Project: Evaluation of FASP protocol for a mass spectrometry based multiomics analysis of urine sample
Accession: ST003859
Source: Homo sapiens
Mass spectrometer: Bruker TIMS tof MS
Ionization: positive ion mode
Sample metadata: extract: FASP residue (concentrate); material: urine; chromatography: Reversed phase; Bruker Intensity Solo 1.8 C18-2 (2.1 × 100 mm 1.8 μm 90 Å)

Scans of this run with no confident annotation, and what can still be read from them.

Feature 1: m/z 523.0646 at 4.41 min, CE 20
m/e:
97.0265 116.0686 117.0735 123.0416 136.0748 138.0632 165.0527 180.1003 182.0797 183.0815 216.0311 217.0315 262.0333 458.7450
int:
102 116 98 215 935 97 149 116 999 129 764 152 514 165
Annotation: Composition C18H23N2O12S2+; not identified further. This scan alone may not settle the call. The spectrum may be mixed.
Peak formulas, by exact mass: 136.0748: C8H10NO+; 165.0527: C9H9O3+; 180.1003: C10H14NO2+; 182.0797: C9H12NO3+; 216.0311: C8H10NO4S+

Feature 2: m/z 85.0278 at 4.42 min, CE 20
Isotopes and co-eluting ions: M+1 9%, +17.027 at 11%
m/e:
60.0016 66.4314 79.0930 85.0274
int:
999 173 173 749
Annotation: Tentative composition C4H5O2+. Possibly formed in the source. Some main peaks are unassigned, so the spectrum may be mixed.

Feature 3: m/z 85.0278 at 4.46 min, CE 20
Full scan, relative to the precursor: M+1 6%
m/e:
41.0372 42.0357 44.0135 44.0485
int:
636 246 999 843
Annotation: Composition C4H5O2+; not identified further. Possibly formed in the source. Some main peaks are unassigned, so the spectrum may be mixed.

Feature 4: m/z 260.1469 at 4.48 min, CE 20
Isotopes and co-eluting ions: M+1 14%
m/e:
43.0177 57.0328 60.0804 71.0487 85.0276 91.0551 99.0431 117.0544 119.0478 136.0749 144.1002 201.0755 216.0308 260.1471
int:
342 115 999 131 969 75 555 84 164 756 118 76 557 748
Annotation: Tentatively the lipid CAR 5:1;O (C12H21NO5, [M+H]+).
Peak formulas, by exact mass: 43.0177: C2H3O+; 57.0328: C3H5O+; 60.0804: C3H10N+; 71.0487: C4H7O+; 85.0276: C4H5O2+; 99.0431: C5H7O2+; 117.0544: C5H9O3+; 119.0478: C8H7O+; 136.0749: C8H10NO+; 144.1002: C7H14NO2+; 260.1471: C12H22NO5+ precursor

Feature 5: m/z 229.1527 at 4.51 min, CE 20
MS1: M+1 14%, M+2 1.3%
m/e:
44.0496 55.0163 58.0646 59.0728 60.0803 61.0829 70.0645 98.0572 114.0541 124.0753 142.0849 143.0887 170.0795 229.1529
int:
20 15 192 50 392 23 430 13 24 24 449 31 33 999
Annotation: [M]+ of C11H21N2O3; best candidate, uncertain: Tmap, CC(C(=O)N1CCCC1C(=O)[O-])[N+](C)(C)C.
Chance of each structure for C11H20N2O3 [M]+: Tmap, CC(C(=O)N1CCCC1C(=O)[O-])[N+](C)(C)C: 0.69; something else: 0.31
Peak formulas, by exact mass: 44.0496: C2H6N+; 58.0646: C3H8N+; 60.0803: C3H10N+; 70.0645: C4H8N+; 114.0541: C5H8NO2+; 124.0753: C7H10NO+; 142.0849: C7H12NO2+; 170.0795: C8H12NO3+; 229.1529: C11H21N2O3+ precursor

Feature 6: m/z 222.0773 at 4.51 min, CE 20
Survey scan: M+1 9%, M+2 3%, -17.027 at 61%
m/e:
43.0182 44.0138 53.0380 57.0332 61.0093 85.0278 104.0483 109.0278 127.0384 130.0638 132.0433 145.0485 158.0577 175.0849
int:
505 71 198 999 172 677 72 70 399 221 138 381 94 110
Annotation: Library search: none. Formula: undetermined. Fragments with one fitting formula: 145.0485 C6H9O4+, 130.0638 C9H8N+, 127.0384 C6H7O3+, 109.0278 C6H5O2+, 104.0483 C7H6N+, 85.0278 C4H5O2+, 57.0332 C3H5O+, 53.0380 C4H5+. Possible markers: 130.0638 (indole methylene).

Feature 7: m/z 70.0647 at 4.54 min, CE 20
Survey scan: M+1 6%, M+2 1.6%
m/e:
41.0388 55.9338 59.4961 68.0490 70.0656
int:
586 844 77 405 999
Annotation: Composition C4H8N+; not identified further. This scan alone may not settle the call.

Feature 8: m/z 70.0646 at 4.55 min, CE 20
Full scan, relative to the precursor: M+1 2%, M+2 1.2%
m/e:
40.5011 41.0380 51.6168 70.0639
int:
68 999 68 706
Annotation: Composition C4H8N+; not identified further. This scan alone may not settle the call.
Peak formulas, by exact mass: 41.0380: C3H5+; 70.0639: C4H8N+ precursor

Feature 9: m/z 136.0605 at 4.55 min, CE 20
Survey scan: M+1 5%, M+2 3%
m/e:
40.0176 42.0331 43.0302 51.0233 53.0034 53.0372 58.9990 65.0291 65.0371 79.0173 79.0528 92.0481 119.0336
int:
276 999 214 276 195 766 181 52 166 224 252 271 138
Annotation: Composition C5H6N5+; not identified further. Possibly formed in the source.

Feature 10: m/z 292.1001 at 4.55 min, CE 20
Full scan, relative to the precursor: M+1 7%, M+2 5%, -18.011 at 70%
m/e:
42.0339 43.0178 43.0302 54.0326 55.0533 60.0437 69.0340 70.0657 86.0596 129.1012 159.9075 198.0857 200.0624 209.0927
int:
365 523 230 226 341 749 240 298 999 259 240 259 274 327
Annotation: Tentative composition C11H18NO8+. Class: Carboxylic acids and derivatives.
Chance of each structure for C11H17NO8 [M+H]+: 5-N-Acetyl-2-deoxy-2,3-didehydro-neuraminic acid, CC(=O)NC1C(O)C=C(C(=O)O)OC1C(O)C(O)CO: 0.50; CC(=O)NC1C=C(C(=O)O)OC(C(O)C(O)CO)C1O: 0.05; something else: 0.45
Peak formulas, by exact mass: 42.0339: C2H4N+; 43.0178: C2H3O+; 54.0326: C3H4N+; 55.0533: C4H7+; 60.0437: C2H6NO+; 69.0340: C4H5O+; 86.0596: C4H8NO+

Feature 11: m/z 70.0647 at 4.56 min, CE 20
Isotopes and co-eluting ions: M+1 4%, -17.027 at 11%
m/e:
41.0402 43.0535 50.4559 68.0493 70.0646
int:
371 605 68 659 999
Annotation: Composition C4H8N+; not identified further.

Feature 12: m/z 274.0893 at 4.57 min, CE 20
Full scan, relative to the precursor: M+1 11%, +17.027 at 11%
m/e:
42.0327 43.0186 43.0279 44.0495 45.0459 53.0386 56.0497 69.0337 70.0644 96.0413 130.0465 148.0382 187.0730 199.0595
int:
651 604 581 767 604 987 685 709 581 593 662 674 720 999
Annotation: Tentative composition C11H16NO7+.

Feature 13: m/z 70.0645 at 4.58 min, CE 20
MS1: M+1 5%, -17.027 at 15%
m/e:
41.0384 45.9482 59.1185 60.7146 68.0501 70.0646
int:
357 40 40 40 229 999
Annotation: Composition C4H8N+; not identified further.
Peak formulas, by exact mass: 41.0384: C3H5+; 70.0646: C4H8N+ precursor

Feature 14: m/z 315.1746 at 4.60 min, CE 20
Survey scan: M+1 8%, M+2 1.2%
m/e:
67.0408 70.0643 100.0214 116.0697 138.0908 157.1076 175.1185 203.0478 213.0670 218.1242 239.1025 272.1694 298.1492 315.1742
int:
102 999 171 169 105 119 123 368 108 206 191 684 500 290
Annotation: Tentative composition C12H23N6O4+.
Peak formulas, by exact mass: 70.0643: C4H8N+; 116.0697: C5H10NO2+; 138.0908: C8H12NO+; 157.1076: C6H13N4O+; 175.1185: C6H15N4O2+; 272.1694: C11H22N5O3+; 298.1492: C12H20N5O4+; 315.1742: C12H23N6O4+ precursor

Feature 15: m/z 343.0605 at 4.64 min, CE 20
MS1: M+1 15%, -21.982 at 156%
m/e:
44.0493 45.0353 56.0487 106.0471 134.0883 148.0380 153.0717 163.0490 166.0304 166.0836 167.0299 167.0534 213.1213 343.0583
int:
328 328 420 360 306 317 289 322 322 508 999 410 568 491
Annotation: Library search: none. Formula: undetermined. Losses from the precursor: C6H8O6 to 167.0299. Fragments with one fitting formula: 56.0487 C3H6N+, 44.0493 C2H6N+.

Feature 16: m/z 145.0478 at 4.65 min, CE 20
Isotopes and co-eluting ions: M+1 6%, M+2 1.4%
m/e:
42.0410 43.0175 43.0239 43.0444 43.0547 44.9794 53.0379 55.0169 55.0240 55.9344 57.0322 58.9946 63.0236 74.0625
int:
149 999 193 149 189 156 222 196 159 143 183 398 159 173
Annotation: Tentative composition C6H9O4+. This scan alone may not settle the call.
Peak formulas, by exact mass: 43.0175: C2H3O+; 43.0547: C3H7+; 53.0379: C4H5+; 55.0169: C3H3O+; 57.0322: C3H5O+

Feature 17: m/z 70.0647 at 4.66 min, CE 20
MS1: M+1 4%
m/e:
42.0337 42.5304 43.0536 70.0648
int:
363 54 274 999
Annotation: Ion C4H8N+, likely [M+H]+ of C4H7N; structure open.
Chance of each structure for C4H7N [M+H]+: Butyronitrile, CCCC#N: 0.13; 2-methylcyclopropan-1-imine, CC1CC1=N: 0.05; Isobutyronitrile, CC(C)C#N: 0.04; something else: 0.78
Peak formulas, by exact mass: 42.0337: C2H4N+; 43.0536: C3H7+; 70.0648: C4H8N+ precursor

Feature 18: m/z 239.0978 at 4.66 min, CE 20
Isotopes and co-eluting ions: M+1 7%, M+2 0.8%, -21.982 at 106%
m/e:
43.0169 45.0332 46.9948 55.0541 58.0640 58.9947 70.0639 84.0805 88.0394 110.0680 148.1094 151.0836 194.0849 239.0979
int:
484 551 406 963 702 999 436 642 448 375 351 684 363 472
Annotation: Composition C9H16N2NaO4+; not identified further. Class: Carboxylic acids and derivatives. This ion alone may not settle the call.
Peak formulas, by exact mass: 43.0169: C2H3O+; 45.0332: C2H5O+; 55.0541: C4H7+; 58.0640: C3H8N+; 70.0639: C4H8N+; 84.0805: C5H10N+; 88.0394: C3H6NO2+; 148.1094: C8H15NNa+; 151.0836: C6H12N2NaO+; 239.0979: C9H16N2NaO4+ precursor

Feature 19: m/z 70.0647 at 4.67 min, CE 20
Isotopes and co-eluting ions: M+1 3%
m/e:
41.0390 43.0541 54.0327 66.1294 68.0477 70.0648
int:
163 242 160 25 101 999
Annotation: Ion C4H8N+, likely [M+H]+ of C4H7N; structure open.
Chance of each structure for C4H7N [M+H]+: Butyronitrile, CCCC#N: 0.07; Isobutyronitrile, CC(C)C#N: 0.07; 1-Pyrroline, C1=NCCC1: 0.04; something else: 0.82
Peak formulas, by exact mass: 41.0390: C3H5+; 43.0541: C3H7+; 54.0327: C3H4N+; 70.0648: C4H8N+ precursor

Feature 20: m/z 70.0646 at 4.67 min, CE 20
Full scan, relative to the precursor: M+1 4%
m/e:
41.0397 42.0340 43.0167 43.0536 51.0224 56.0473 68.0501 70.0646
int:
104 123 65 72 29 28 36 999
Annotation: Tentative composition C4H8N+. This scan alone may not settle the call.

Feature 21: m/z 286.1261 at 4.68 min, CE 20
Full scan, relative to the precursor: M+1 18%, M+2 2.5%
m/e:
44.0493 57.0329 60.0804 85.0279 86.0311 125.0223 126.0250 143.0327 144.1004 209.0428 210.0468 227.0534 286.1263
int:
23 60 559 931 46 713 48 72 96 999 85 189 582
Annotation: [M+H]+ of C13H19NO6; best candidate, uncertain: 5-hydroxymethyl-2-furoylcarnitine, C[N+](C)(C)CC(CC(=O)[O-])OC(=O)c1ccc(CO)o1.
Chance of each structure for C13H19NO6 [M+H]+: 5-hydroxymethyl-2-furoylcarnitine, C[N+](C)(C)CC(CC(=O)[O-])OC(=O)c1ccc(CO)o1: 0.51; C=C(C(=C)C(=O)OC(CC(=O)[O-])C[N+](C)(C)C)C(=O)O: 0.06; something else: 0.43
Peak formulas, by exact mass: 57.0329: C3H5O+; 60.0804: C3H10N+; 85.0279: C4H5O2+; 125.0223: C6H5O3+; 143.0327: C6H7O4+; 144.1004: C7H14NO2+; 209.0428: C10H9O5+; 227.0534: C10H11O6+; 286.1263: C13H20NO6+ precursor

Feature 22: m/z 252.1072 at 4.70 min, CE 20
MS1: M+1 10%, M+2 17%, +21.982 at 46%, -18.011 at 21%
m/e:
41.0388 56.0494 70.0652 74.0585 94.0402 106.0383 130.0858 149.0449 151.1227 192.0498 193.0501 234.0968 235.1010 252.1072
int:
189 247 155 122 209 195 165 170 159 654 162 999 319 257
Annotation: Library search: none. Formula: undetermined. Losses from the precursor: H2O to 234.0968. Fragments with one fitting formula: 149.0449 C6H5N4O+, 130.0858 C6H12NO2+, 56.0494 C3H6N+, 41.0388 C3H5+.

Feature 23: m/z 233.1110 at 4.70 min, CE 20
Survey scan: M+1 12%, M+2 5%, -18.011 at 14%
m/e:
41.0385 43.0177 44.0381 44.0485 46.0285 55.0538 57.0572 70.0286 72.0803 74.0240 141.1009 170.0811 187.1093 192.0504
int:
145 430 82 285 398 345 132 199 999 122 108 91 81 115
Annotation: Tentative composition C9H17N2O5+.
Chance of each structure for C9H16N2O5 [M+H]+: H-val-asp-oh, CC(C)C(N)C(=O)NC(CC(=O)O)C(=O)O: 0.19; CC(C)C(NC(=O)CC(N)C(=O)O)C(=O)O: 0.05; something else: 0.76
Peak formulas, by exact mass: 41.0385: C3H5+; 43.0177: C2H3O+; 44.0485: C2H6N+; 46.0285: CH4NO+; 55.0538: C4H7+; 70.0286: C3H4NO+; 72.0803: C4H10N+; 74.0240: C2H4NO2+; 141.1009: C7H13N2O+

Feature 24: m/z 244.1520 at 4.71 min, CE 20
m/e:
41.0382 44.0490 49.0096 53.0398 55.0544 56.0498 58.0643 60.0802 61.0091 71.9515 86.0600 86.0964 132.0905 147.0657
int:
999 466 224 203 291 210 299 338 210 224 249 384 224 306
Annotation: Tentative composition C12H22NO4+.
Peak formulas, by exact mass: 41.0382: C3H5+; 44.0490: C2H6N+; 55.0544: C4H7+; 56.0498: C3H6N+; 58.0643: C3H8N+; 60.0802: C3H10N+; 86.0600: C4H8NO+; 86.0964: C5H12N+

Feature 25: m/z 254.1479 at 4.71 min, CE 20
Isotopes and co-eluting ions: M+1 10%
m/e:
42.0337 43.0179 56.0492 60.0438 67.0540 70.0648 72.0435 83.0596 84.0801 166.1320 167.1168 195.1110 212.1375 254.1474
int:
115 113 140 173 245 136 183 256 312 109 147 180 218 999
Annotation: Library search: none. Tentative formulas, best first: C12H20N3O3+ 0.55. Top candidate: [M+H]+ of C12H19N3O3. Under C12H20N3O3+: fragment formulas: 212.1375 C10H18N3O2+, 195.1110 C10H15N2O2+, 167.1168 C9H15N2O+, 166.1320 C9H16N3+, 84.0801 C5H10N+, 83.0596 C4H7N2+, 72.0435 C3H6NO+, 70.0648 C4H8N+, 67.0540 C5H7+, 60.0438 C2H6NO+, 56.0492 C3H6N+, 43.0179 C2H3O+, 42.0337 C2H4N+. Losses from the precursor: C2H2O to 212.1375.

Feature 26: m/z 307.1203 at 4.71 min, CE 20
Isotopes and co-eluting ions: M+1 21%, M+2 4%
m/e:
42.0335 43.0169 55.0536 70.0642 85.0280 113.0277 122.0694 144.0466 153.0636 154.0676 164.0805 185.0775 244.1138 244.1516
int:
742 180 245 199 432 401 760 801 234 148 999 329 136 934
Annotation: Tentative composition C14H19N4O2S+. This scan alone may not settle the call.
Chance of each structure for C14H19N4O2S [M]+: CC(=O)OCCc1sc[n+](Cc2cnc(C)nc2N)c1C: 0.16; CC(=O)Nc1ccc(C[n+]2csc(CCO)c2C)c(N)n1: 0.03; something else: 0.81
Peak formulas, by exact mass: 42.0335: C2H4N+; 43.0169: C2H3O+; 55.0536: C4H7+; 70.0642: C4H8N+; 85.0280: C4H5O2+; 122.0694: C6H8N3+; 144.0466: C6H10NOS+; 154.0676: C8H12NS+; 164.0805: C8H10N3O+

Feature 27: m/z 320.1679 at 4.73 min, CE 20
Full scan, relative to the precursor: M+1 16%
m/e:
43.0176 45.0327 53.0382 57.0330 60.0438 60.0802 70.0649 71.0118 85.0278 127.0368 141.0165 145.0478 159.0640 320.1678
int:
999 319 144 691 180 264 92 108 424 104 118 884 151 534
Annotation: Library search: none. Formula: undetermined. Fragments with one fitting formula: 159.0640 C7H11O4+, 85.0278 C4H5O2+, 71.0118 C3H3O2+, 70.0649 C4H8N+, 60.0802 C3H10N+, 60.0438 C2H6NO+, 57.0330 C3H5O+, 53.0382 C4H5+, 45.0327 C2H5O+, 43.0176 C2H3O+. Possible markers: 85.0278 (the acylcarnitine marker).

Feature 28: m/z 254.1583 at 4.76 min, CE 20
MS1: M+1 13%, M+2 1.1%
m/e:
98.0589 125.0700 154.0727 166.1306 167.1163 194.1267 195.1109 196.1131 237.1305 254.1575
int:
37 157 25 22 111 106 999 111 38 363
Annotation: [M+H]+ of C11H19N5O2; a weak lead is Verpacamide A, NC(N)=NCCCC1NC(=O)C2CCCN2C1=O or something close to it. Class: Carboxylic acids and derivatives.
Chance of each structure for C11H19N5O2 [M+H]+: Verpacamide A, NC(N)=NCCCC1NC(=O)C2CCCN2C1=O: 0.59; something else: 0.41
Peak formulas, by exact mass: 125.0700: C6H9N2O+; 167.1163: C9H15N2O+; 194.1267: C10H16N3O+; 195.1109: C10H15N2O2+; 254.1575: C11H20N5O2+ precursor

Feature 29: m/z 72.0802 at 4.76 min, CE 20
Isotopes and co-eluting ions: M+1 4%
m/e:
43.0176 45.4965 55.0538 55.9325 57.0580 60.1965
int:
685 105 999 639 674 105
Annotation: Composition C4H10N+; not identified further.
